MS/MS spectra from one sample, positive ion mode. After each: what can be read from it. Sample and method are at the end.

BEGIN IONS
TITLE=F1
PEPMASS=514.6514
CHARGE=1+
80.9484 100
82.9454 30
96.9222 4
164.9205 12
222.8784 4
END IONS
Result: Reads as inorganic or metal-containing ion. tR 42 s.

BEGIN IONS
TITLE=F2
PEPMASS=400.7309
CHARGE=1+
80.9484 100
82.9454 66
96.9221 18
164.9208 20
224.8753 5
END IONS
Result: Reads as inorganic or metal-containing ion. tR 42 s.

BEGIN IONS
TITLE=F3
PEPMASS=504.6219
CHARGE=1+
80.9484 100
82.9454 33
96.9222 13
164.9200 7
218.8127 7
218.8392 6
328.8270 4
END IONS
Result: Reads as inorganic or metal-containing ion. tR 43 s.

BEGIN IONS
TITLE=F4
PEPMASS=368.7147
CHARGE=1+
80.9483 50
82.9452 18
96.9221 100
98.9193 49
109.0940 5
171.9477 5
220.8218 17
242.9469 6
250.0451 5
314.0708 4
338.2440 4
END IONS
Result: Reads as inorganic or metal-containing ion. tR 43 s.

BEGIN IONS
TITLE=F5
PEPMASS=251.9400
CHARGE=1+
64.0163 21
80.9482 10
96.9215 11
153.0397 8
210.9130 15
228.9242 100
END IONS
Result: Reads as inorganic or metal-containing ion. tR 43 s.

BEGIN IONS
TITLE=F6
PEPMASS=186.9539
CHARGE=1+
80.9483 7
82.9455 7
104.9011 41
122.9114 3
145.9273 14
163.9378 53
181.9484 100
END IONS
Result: Reads as inorganic or metal-containing ion. tR 44 s.

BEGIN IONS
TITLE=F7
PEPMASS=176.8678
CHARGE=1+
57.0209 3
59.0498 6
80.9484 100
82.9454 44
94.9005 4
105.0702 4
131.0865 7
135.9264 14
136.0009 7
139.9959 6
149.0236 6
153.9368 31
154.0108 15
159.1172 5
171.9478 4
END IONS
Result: Reads as inorganic or metal-containing ion. tR 44 s.

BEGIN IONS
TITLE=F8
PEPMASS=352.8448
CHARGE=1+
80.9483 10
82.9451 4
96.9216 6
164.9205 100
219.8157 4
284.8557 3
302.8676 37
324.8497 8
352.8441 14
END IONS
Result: Reads as inorganic or metal-containing ion. tR 46 s.

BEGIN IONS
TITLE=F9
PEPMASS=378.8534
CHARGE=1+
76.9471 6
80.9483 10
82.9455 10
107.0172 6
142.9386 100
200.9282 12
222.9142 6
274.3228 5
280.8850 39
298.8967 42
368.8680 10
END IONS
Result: Reads as inorganic or metal-containing ion. tR 47 s.

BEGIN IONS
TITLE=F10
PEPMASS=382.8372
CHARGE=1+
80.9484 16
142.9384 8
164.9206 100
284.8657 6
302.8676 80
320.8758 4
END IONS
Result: Reads as inorganic or metal-containing ion. tR 47 s.

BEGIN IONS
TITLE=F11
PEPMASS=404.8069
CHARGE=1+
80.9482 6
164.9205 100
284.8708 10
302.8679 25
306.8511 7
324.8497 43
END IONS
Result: Reads as inorganic or metal-containing ion. tR 48 s.

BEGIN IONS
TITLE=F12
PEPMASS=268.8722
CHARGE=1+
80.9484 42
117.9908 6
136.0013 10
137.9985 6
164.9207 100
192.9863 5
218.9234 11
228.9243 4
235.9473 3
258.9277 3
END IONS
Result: Reads as inorganic or metal-containing ion. tR 48 s.

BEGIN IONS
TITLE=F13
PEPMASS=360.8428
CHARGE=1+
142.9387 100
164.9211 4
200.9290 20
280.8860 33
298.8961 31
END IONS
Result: Reads as inorganic or metal-containing ion. tR 48 s.

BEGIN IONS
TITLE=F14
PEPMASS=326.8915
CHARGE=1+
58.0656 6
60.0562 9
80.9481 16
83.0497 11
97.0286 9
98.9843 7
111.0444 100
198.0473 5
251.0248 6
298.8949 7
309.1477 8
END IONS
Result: Reads as inorganic or metal-containing ion. A better scan would help confirm this. tR 48 s.

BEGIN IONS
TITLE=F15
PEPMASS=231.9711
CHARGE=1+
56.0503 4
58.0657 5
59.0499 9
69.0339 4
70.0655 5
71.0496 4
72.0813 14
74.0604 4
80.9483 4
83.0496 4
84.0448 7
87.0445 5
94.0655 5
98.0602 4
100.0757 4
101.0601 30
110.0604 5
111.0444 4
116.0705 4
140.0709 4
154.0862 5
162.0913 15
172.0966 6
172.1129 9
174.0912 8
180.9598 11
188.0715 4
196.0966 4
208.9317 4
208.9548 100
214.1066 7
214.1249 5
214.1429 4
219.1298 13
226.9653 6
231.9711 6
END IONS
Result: Reads as inorganic or metal-containing ion. A better scan would help confirm this. tR 48 s.

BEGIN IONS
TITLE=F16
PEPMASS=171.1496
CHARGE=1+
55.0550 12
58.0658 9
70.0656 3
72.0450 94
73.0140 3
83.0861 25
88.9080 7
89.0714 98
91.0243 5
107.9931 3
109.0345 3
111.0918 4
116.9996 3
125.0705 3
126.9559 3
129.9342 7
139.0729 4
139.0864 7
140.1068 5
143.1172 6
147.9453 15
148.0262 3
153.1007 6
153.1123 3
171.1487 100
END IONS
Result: Likely formula C9H18N2O ([M+H]+, ion C9H19N2O+). tR 49 s.
Peaks:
55.0550 C4H7+
58.0658 C3H8N+
72.0450 C3H6NO+ (loss of C6H13N)
83.0861 C6H11+ (loss of C3H8N2O)
89.0714 C3H9N2O+ (loss of C6H10)
111.0918 C6H11N2+ (loss of C3H8O)
140.1068 C8H14NO+ (loss of CH5N)
171.1487 C9H19N2O+ (precursor)
Possible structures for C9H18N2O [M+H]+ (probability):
13% 3-Cyclohexyl-1,1-dimethylurea, CN(C)C(=O)NC1CCCCC1
87% other

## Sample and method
Source given for the study: environmental samples
Mass spectrometer: Q Exactive
Sample: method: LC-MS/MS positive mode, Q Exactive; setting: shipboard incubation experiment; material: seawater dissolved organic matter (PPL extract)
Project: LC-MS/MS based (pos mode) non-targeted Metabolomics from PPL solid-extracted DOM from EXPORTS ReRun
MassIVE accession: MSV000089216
